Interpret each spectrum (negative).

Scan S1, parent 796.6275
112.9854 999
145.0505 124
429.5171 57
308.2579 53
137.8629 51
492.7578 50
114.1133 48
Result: Tentatively the lipid Cer 42:0;O4 (C42H85NO5, [M+CF3COO]-). Another ion of the same compound would help confirm this. The spectrum may be mixed. Eluted at 18.4 min. Energy setting: 30.
Peaks: m/z 112.9854 C2F3O2-; m/z 145.0505 C6H9O4-; m/z 308.2579 C17H33F3N-

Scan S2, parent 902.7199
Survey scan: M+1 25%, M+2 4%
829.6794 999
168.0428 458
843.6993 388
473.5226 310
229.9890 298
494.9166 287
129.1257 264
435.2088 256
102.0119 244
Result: Ion formula probably C51H98NO11-. What was isolated is the M+2 isotope of that ion. Eluted at 18.4 min. Energy setting: 30.

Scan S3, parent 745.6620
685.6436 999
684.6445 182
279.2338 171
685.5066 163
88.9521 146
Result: Tentative formulas, best first: C48H90O3P- (score 0.18, explains 70%). The spectrum may be mixed. Eluted at 18.4 min. Energy setting: 30.

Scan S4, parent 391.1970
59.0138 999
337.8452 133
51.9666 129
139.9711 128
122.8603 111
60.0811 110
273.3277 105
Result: Composition C18H31O9-; not identified further. This scan alone may not settle the call. The spectrum may be mixed. Eluted at 18.4 min. Energy setting: 30.
Peaks: m/z 59.0138 C2H3O2-

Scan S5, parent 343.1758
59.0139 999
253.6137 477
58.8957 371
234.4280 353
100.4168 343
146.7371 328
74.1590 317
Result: Composition C17H27O7-; not identified further. This scan alone may not settle the call. Some main peaks are unassigned, so the spectrum may be mixed. The spectrum may be mixed. Eluted at 18.4 min. Energy setting: 30.

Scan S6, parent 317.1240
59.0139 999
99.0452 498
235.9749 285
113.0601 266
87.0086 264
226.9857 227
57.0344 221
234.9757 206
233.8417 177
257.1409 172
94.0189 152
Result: Composition C14H21O8-; not identified further. This scan alone may not settle the call. The spectrum may be mixed. Eluted at 18.4 min. Energy setting: 30.
Peaks: m/z 57.0344 C3H5O-; m/z 59.0139 C2H3O2-; m/z 87.0086 C3H3O3-; m/z 99.0452 C5H7O2-; m/z 113.0601 C6H9O2-

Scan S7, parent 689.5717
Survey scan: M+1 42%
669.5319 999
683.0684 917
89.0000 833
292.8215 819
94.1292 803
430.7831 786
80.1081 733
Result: Ion formula probably C43H77O6-. Another ion of the same compound would help confirm this. Some main peaks are unassigned, so the spectrum may be mixed. Eluted at 18.4 min. Energy setting: 30.

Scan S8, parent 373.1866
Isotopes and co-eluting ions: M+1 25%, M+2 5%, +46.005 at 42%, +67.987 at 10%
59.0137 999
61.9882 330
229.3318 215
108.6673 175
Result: Ion formula probably C18H29O8-. This scan alone may not settle the call. Eluted at 18.4 min. Energy setting: 30.
Peaks: m/z 59.0137 C2H3O2-

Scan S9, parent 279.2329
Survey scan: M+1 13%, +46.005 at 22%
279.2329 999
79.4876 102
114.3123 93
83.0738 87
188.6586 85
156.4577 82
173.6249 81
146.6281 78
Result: Ion formula probably C18H31O2-. May be an in-source fragment. Eluted at 18.4 min. Energy setting: 30.

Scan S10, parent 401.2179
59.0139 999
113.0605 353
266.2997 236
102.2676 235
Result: Composition C20H33O8-; not identified further. The spectrum may be mixed. Eluted at 18.4 min. Energy setting: 30.
Peaks: m/z 59.0139 C2H3O2-; m/z 113.0605 C6H9O2-

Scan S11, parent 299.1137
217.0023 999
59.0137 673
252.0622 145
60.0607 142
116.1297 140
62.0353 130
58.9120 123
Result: Ion formula probably C14H19O7-. This scan alone may not settle the call. The spectrum may be mixed. Eluted at 18.4 min. Energy setting: 30.

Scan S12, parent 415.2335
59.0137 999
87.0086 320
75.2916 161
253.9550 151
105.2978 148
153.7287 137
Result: Ion formula probably C21H35O8-. The spectrum may be mixed. Eluted at 18.4 min. Energy setting: 30.
Peaks: m/z 59.0137 C2H3O2-; m/z 87.0086 C3H3O3-

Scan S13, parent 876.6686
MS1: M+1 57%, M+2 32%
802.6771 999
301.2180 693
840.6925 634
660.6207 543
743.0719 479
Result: Ion formula probably C48H95NO10P-. This scan alone may not settle the call. Eluted at 18.4 min. Energy setting: 30.

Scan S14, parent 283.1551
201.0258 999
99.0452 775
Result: Ion formula probably C15H23O5-. This scan alone may not settle the call. The spectrum may be mixed. Eluted at 18.4 min. Energy setting: 30.

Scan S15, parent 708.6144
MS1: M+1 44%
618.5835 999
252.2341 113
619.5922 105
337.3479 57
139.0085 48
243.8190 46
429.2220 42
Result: Ion formula probably C43H82NO6-. Another ion of the same compound would help confirm this. Eluted at 18.4 min. Energy setting: 30.
Peaks: m/z 252.2341 C16H30NO-; m/z 337.3479 C23H45O-; m/z 618.5835 C40H76NO3-

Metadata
Acquired on: Thermo Orbitrap ID-X Tribrid
Preparation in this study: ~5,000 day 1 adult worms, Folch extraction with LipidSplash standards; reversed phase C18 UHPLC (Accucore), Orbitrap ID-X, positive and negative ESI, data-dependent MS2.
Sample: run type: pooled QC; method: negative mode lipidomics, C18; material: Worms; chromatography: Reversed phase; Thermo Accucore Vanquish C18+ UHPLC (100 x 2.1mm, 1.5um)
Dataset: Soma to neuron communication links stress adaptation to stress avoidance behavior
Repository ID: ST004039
